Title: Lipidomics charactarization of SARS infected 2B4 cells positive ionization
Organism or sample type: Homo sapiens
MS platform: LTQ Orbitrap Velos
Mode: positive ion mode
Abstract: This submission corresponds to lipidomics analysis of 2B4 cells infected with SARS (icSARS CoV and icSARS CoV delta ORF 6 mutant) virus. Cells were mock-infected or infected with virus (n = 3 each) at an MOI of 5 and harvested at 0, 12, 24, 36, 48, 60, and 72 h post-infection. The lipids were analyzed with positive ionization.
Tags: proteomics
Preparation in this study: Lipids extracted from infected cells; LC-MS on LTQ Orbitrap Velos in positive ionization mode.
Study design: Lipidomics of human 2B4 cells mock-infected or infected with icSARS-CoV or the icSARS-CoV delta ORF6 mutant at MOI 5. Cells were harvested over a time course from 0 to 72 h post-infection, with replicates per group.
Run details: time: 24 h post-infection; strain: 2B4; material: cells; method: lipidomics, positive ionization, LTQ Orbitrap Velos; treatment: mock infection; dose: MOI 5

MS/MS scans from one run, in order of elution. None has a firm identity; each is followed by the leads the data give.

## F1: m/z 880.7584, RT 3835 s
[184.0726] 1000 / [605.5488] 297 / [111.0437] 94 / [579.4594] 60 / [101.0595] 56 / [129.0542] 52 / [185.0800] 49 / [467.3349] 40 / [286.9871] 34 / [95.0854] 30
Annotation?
By mass alone: 129.0542 C6H9O3+, 111.0437 C6H7O2+, 101.0595 C5H9O2+.

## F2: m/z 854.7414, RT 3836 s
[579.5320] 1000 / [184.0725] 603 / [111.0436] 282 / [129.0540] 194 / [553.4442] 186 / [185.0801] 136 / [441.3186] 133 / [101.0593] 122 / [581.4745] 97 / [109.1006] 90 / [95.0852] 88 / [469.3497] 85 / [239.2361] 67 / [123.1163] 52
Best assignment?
By mass alone: 129.0540 C6H9O3+, 123.1163 C9H15+, 111.0436 C6H7O2+, 109.1006 C8H13+, 101.0593 C5H9O2+, 95.0852 C7H11+.

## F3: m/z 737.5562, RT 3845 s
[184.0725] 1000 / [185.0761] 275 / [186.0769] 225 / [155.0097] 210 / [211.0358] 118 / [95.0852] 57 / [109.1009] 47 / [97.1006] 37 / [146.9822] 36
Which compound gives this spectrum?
Likely the lipid SM 37:5;O2 (C42H77N2O6P, [M+H]+). Estimated probability 0.76.
Peak assignments: 95.0852: C7H11+ | 109.1009: C8H13+ | 155.0097: C3H8O5P+ | 184.0725: C5H15NO4P+ | 211.0358: C6H12O6P+

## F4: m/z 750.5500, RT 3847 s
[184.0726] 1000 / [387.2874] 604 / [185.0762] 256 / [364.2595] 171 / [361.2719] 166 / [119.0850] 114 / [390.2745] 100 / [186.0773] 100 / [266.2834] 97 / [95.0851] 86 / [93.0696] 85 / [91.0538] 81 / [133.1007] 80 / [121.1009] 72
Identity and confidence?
By mass alone: 133.1007 C10H13+, 121.1009 C9H13+, 119.0850 C9H11+, 95.0851 C7H11+, 93.0696 C7H9+, 91.0538 C7H7+.

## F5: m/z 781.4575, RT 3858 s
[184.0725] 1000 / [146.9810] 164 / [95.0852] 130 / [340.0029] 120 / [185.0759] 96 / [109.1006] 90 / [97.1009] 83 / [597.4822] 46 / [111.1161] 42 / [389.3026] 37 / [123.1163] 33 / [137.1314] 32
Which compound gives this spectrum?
By mass alone: 109.1006 C8H13+, 97.1009 C7H13+, 95.0852 C7H11+.

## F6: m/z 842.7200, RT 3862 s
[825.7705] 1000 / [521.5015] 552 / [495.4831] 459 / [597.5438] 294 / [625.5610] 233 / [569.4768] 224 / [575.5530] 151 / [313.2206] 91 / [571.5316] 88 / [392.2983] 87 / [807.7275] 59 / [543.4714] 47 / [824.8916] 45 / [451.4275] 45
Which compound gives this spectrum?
Tentative composition C53H96NO6+.

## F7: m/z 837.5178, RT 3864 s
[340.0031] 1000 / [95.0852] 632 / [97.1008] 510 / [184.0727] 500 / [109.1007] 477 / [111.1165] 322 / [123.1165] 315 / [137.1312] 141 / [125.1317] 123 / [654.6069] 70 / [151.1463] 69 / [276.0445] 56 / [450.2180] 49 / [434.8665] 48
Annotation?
By mass alone: 137.1312 C10H17+, 125.1317 C9H17+, 123.1165 C9H15+, 111.1165 C8H15+, 109.1007 C8H13+, 97.1008 C7H13+, 95.0852 C7H11+.

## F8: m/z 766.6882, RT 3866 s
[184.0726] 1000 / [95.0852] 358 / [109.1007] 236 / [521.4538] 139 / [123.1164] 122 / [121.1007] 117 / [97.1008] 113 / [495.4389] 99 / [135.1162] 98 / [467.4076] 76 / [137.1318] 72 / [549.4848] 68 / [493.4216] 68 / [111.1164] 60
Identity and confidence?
By mass alone: 137.1318 C10H17+, 135.1162 C10H15+, 123.1164 C9H15+, 121.1007 C9H13+, 111.1164 C8H15+, 109.1007 C8H13+, 97.1008 C7H13+, 95.0852 C7H11+.

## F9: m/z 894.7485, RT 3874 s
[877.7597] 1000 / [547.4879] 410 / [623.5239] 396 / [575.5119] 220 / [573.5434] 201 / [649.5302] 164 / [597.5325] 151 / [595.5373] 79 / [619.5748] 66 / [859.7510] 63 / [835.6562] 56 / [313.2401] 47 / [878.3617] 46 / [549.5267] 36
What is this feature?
Tentative composition C57H100NO6+. Estimated probability 0.78.
Peak assignments: 547.4879: C39H63O+ | 573.5434: C35H73O5+ | 623.5239: C38H71O6+

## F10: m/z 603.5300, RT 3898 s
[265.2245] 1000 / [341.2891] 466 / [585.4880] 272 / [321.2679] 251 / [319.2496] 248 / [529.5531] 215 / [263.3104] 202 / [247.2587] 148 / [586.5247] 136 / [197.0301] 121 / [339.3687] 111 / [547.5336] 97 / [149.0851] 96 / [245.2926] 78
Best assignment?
The ion is C39H71O4+. A better scan would help confirm this. Much of the strong signal is not assigned to this ion.

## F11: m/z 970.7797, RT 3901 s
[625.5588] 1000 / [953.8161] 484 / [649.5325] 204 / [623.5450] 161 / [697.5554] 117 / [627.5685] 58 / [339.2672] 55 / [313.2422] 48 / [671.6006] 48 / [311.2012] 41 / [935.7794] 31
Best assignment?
Tentative composition C63H104NO6+. Estimated probability 0.76.
Peak assignments: 339.2672: C24H35O+ | 627.5685: C42H75O3+ | 649.5325: C47H69O+ | 697.5554: C48H73O3+

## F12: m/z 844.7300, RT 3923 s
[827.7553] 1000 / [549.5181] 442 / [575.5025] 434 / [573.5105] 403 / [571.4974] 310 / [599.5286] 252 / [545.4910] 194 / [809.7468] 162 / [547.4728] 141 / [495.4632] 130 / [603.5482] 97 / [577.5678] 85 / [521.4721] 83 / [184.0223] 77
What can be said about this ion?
Tentative composition C53H98NO6+. A better scan would help confirm this.

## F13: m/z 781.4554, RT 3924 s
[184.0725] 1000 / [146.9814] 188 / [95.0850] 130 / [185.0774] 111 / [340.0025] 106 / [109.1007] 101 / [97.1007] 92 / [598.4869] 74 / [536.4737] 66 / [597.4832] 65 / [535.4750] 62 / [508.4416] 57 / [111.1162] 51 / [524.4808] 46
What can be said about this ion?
By mass alone: 111.1162 C8H15+, 109.1007 C8H13+, 97.1007 C7H13+, 95.0850 C7H11+.

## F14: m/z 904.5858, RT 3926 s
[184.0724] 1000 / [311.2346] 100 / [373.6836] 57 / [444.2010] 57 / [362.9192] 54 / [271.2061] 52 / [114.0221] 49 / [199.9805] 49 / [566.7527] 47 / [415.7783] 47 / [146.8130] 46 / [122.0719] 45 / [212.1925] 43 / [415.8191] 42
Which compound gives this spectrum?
Tentative composition C47H87NO13P+. Estimated probability 0.58.
Peak assignments: 184.0724: C5H15NO4P+ | 444.2010: C24H30NO7+

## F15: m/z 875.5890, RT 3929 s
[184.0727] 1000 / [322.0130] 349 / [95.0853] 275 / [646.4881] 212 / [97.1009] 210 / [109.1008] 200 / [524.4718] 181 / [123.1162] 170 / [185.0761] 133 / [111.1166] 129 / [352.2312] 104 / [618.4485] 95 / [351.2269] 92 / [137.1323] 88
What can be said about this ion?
By mass alone: 137.1323 C10H17+, 123.1162 C9H15+, 111.1166 C8H15+, 109.1008 C8H13+, 97.1009 C7H13+, 95.0853 C7H11+.

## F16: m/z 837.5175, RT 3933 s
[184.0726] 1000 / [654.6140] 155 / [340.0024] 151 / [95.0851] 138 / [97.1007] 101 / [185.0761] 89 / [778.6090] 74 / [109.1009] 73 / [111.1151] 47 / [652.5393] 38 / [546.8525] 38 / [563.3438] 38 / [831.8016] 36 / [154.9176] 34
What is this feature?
By mass alone: 109.1009 C8H13+, 97.1007 C7H13+, 95.0851 C7H11+.

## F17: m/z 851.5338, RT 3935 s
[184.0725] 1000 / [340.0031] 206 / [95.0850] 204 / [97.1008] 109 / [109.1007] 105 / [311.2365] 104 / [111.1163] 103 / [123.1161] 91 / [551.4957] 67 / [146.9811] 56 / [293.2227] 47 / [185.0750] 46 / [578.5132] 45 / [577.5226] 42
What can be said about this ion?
By mass alone: 123.1161 C9H15+, 111.1163 C8H15+, 109.1007 C8H13+, 97.1008 C7H13+, 95.0850 C7H11+.

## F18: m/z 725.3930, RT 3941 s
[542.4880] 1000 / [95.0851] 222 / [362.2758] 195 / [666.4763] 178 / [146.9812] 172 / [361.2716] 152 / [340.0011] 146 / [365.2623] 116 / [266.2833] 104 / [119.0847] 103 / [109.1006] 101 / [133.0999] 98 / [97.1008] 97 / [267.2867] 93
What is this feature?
By mass alone: 119.0847 C9H11+, 109.1006 C8H13+, 97.1008 C7H13+, 95.0851 C7H11+.

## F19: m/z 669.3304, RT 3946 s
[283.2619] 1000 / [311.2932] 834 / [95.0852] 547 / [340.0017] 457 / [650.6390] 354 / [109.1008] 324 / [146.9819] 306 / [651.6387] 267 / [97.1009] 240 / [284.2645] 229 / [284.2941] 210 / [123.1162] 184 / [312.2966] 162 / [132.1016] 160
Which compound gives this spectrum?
Tentative composition C30H53O16+.

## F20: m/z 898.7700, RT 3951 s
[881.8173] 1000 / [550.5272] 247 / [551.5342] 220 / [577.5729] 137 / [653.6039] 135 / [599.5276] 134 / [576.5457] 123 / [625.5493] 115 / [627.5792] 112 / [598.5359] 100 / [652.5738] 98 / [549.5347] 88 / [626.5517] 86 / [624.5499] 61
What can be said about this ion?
Tentative composition C57H102NO6+. The selected precursor is its M+2 isotope peak.

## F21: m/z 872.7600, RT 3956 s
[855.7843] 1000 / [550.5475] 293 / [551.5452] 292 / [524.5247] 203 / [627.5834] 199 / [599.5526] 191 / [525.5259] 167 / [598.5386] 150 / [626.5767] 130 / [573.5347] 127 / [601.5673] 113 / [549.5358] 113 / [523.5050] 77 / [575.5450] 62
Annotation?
Tentative composition C55H100NO6+. The selected precursor is its M+2 isotope peak.

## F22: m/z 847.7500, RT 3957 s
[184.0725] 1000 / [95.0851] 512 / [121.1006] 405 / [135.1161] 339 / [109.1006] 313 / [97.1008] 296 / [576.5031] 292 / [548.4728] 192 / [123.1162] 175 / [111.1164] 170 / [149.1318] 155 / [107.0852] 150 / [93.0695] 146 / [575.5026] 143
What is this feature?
By mass alone: 149.1318 C11H17+, 135.1161 C10H15+, 123.1162 C9H15+, 121.1006 C9H13+, 111.1164 C8H15+, 109.1006 C8H13+, 107.0852 C8H11+, 97.1008 C7H13+, 95.0851 C7H11+, 93.0695 C7H9+.

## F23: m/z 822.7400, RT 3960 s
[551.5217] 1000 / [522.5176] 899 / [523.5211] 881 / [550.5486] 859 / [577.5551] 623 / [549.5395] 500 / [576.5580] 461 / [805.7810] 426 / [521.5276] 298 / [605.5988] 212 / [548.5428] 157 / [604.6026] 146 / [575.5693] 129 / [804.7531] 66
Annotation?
Tentative composition C51H98NO6+. The selected precursor is its M+2 isotope peak.

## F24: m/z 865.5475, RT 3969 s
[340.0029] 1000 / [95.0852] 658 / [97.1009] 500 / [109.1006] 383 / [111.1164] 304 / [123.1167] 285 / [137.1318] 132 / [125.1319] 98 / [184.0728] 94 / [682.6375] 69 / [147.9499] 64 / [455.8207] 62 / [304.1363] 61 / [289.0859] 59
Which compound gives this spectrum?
By mass alone: 137.1318 C10H17+, 125.1319 C9H17+, 123.1167 C9H15+, 111.1164 C8H15+, 109.1006 C8H13+, 97.1009 C7H13+, 95.0852 C7H11+.

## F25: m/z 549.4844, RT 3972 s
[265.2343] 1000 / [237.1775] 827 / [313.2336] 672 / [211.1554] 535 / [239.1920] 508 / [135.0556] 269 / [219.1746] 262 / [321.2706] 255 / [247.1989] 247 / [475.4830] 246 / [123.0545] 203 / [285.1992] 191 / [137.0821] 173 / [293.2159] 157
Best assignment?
The ion is C35H65O4+. A better scan would help confirm this. Much of the strong signal is not assigned to this ion.

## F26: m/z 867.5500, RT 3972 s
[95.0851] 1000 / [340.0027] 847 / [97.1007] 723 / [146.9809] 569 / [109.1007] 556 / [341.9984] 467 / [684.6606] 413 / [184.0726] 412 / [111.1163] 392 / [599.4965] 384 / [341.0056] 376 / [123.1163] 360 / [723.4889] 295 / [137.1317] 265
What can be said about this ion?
By mass alone: 137.1317 C10H17+, 123.1163 C9H15+, 111.1163 C8H15+, 109.1007 C8H13+, 97.1007 C7H13+, 95.0851 C7H11+.

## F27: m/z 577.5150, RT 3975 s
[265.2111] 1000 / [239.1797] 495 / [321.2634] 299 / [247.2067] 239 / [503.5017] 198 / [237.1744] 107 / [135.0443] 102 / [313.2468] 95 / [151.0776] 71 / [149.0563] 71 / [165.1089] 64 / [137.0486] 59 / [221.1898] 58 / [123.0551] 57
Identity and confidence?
Tentative composition C37H69O4+. A better scan would help confirm this.

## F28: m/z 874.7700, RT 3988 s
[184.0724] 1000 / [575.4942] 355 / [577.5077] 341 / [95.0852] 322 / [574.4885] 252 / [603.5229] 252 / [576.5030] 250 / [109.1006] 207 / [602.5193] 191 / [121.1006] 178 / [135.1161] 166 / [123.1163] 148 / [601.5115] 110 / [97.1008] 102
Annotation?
By mass alone: 135.1161 C10H15+, 123.1163 C9H15+, 121.1006 C9H13+, 109.1006 C8H13+, 97.1008 C7H13+, 95.0852 C7H11+.

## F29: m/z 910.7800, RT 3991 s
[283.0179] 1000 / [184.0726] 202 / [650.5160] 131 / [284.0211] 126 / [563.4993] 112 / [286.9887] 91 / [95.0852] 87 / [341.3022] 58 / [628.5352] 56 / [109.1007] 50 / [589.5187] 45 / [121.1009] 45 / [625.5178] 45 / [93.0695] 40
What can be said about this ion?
Tentative composition C58H104NO6+. Much of the strong signal is not assigned to this ion.
